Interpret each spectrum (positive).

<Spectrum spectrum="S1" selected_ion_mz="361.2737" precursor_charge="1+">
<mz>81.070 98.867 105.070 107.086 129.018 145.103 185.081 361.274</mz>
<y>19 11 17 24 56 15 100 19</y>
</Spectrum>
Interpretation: Tentative composition C23H37O3+. May be an in-source fragment. Much of the strong signal is not assigned to this ion.

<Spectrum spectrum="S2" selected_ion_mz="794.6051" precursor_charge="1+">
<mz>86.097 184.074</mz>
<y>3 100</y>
<assignment>"" "C5H15NO4P+"</assignment>
</Spectrum>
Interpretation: Likely the lipid PC O-38:5 (C46H84NO7P, [M+H]+). (p = 0.83).

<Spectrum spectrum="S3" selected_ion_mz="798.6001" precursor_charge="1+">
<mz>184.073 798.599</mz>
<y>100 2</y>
<assignment>"C5H15NO4P+" "precursor"</assignment>
</Spectrum>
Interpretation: Tentative composition C45H85NO8P+.

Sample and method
Organism or sample type: Homo sapiens
Instrument: Thermo Q Exactive Orbitrap
Extract: butanol-methanol (1:1)
Material: LNCaP AI cells
Method: positive polarity, reversed-phase C18
Strain: LNCaP AI
Sample: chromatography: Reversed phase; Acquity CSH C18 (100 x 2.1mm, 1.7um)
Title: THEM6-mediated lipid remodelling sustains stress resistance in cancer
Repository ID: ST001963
